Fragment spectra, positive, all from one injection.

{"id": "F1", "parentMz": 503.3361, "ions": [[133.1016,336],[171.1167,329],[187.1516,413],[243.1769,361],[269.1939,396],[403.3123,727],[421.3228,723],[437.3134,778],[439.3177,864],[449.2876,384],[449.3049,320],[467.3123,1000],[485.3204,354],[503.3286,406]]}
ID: Composition C30H47O6+; not identified further. tR 264 s.

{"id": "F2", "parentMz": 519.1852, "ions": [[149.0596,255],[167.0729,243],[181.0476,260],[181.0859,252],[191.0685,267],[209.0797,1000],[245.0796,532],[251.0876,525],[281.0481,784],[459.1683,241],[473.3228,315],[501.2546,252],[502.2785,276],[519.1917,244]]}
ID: Ion formula probably C26H31O11+. tR 273 s.

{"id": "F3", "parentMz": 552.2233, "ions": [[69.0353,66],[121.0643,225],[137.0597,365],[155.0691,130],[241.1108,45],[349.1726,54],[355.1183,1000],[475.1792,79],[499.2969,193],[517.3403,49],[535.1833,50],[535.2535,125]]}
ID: Ion formula probably C30H34NO9+. (p = 0.51). tR 274 s.
Peak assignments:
  355.1183 = C20H19O6+
  155.0691 = C8H11O3+
  137.0597 = C8H9O2+
  121.0643 = C8H9O+

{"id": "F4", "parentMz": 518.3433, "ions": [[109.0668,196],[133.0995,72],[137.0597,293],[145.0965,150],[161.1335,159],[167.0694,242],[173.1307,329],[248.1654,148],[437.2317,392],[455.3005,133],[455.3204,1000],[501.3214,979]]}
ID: Low-mass fragments fit 161.1335 C12H17+, 145.0965 C6H13N2O2+. tR 287 s.

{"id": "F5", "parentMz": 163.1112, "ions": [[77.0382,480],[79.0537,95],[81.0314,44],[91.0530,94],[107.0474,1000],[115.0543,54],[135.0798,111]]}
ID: Composition C11H15O+; not identified further. Much of the strong signal is not assigned to this ion. tR 288 s.

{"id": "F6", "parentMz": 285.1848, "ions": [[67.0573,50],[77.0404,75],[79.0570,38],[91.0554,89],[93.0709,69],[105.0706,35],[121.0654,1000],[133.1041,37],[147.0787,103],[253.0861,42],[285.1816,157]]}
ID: Tentatively Androsta-1,4-Dien-3,17-Dione, CC12C=CC(=O)C=C1CCC1C2CCC2(C)C(=O)CCC12 (C19H24O2, [M+H]+). (p = 0.51). tR 288 s.
Possible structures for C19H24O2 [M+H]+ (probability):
  Androsta-1,4-Dien-3,17-Dione, CC12C=CC(=O)C=C1CCC1C2CCC2(C)C(=O)CCC12: 0.51
  Estrone 3-methyl ether, COc1ccc2c(c1)CCC1C2CCC2(C)C(=O)CCC12: 0.08
  CC12CCC3C(CCC4=CC(=O)C=CC43C)C1CC(=O)C2: 0.06
  other: 0.35
Peak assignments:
  285.1816 = precursor
  121.0654 = C8H9O+
  93.0709 = C7H9+
  91.0554 = C7H7+

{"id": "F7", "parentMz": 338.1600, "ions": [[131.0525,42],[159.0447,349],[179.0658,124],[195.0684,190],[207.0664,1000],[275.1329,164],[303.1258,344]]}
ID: Ion formula probably C17H24NO6+. Another ion of the same compound would help confirm this. (p = 0.88). tR 290 s.
Peak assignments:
  207.0664 = C11H11O4+
  159.0447 = C10H7O2+

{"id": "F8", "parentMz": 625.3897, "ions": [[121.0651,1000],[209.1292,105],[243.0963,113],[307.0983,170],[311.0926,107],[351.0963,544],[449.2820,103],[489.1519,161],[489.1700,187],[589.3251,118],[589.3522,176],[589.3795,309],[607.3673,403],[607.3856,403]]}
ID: No confident match or formula. tR 296 s.

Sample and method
Source given for the study: unidentified soil organisms
MS platform: TripleTOF 5600
Material: soil
Method: positive mode, TripleTOF 5600
Title: Nitrogen deposition soil samples
